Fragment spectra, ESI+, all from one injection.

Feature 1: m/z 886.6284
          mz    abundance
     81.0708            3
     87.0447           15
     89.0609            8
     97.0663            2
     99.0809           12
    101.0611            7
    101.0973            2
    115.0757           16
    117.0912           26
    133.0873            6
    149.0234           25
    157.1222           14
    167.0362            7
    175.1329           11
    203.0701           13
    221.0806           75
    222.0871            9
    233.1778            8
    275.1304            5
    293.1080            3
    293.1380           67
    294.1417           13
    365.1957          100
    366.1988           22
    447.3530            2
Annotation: Fragments with one fitting formula: 117.0912 C6H13O2+, 115.0757 C6H11O2+, 99.0809 C6H11O+, 87.0447 C4H7O2+. No confident formula. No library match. RT = 6.6 min

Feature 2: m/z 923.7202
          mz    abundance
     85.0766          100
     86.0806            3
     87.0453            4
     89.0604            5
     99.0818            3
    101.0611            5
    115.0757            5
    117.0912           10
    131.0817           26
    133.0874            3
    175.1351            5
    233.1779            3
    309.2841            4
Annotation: Fragments with one fitting formula: 131.0817 C5H11N2O2+, 117.0912 C6H13O2+, 115.0757 C6H11O2+, 85.0766 C4H9N2+. No confident formula. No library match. RT = 6.8 min

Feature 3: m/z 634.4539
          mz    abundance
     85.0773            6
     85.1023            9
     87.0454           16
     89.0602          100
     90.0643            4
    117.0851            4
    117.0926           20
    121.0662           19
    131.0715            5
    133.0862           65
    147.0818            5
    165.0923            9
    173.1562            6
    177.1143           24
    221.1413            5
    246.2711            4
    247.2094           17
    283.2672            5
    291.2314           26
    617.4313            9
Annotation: Composition C33H64NO10+; not identified further. Class: Phenol ethers. This scan alone may not settle the call. RT = 7.0 min.
Peaks: 85.1023 C6H13+; 89.0602 C4H9O2+; 177.1143 C11H15NO+•; 291.2314 C19H31O2+

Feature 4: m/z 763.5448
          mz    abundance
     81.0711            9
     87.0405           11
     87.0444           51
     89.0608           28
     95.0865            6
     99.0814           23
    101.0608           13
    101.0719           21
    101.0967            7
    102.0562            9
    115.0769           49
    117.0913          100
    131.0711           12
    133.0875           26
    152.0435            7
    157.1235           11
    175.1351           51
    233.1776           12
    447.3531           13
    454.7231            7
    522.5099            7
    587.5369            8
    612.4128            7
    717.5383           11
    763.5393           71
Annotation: Fragments with one fitting formula: 131.0711 C6H11O3+, 117.0913 C6H13O2+, 101.0967 C6H13O+, 101.0719 C4H9N2O+, 99.0814 C6H11O+, 95.0865 C7H11+, 87.0444 C4H7O2+. No confident formula. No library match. RT = 7.1 min

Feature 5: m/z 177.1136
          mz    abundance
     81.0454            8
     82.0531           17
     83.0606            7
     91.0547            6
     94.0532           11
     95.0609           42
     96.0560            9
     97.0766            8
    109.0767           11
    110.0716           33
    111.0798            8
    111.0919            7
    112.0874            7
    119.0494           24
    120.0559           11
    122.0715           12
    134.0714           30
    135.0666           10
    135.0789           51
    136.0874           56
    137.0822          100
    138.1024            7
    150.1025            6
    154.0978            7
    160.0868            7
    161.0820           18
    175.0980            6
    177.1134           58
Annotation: Composition C9H13N4+; not identified further. This scan alone may not settle the call. RT = 7.2 min.
Peaks: 81.0454 C4H5N2+; 83.0606 C4H7N2+; 91.0547 C7H7+; 94.0532 C5H6N2+•; 95.0609 C5H7N2+; 96.0560 C4H6N3+; 97.0766 C5H9N2+; 109.0767 C6H9N2+; 110.0716 C5H8N3+; 111.0919 C6H11N2+; 112.0874 C5H10N3+; 120.0559 C6H6N3+; 122.0715 C6H8N3+; 134.0714 C7H8N3+; 136.0874 C7H10N3+; 137.0822 C6H9N4+; 138.1024 C7H12N3+; 150.1025 C8H12N3+; 160.0868 C9H10N3+; 161.0820 C8H9N4+; 177.1134 precursor

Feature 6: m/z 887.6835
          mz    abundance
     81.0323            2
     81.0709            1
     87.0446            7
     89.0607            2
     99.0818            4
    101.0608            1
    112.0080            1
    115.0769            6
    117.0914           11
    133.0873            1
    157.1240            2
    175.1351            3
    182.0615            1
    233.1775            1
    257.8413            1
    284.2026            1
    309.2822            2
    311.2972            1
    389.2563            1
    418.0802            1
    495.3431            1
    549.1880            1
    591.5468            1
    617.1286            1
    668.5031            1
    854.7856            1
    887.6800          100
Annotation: Fragments with one fitting formula: 117.0914 C6H13O2+, 89.0607 C4H9O2+, 87.0446 C4H7O2+. No confident formula. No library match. RT = 7.4 min

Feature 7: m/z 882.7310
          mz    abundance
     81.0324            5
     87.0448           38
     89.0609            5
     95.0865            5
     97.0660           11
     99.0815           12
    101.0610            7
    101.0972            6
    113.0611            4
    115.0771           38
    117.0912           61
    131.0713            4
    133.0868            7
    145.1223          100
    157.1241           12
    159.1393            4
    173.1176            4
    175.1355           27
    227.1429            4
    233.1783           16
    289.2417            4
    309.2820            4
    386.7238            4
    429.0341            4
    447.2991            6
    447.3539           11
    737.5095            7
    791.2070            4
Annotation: Fragments with one fitting formula: 117.0912 C6H13O2+, 87.0448 C4H7O2+. No confident formula. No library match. RT = 7.4 min

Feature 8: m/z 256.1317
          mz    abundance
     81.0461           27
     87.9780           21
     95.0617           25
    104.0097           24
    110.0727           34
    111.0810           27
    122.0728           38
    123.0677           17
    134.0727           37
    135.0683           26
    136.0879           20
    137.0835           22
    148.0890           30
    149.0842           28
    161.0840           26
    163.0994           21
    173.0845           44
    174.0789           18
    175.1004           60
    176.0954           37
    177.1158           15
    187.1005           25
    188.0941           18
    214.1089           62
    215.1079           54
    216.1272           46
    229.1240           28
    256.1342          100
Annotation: Fragments with one fitting formula: 111.0810 C7H11O+. No confident formula. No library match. RT = 7.6 min

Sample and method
Listed for the study as a whole: Homo sapiens, environmental samples
Acquired on: Orbitrap (Q-Exactive)
Study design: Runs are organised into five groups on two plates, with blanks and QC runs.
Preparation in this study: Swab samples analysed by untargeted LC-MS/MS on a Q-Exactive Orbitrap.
Material: swab
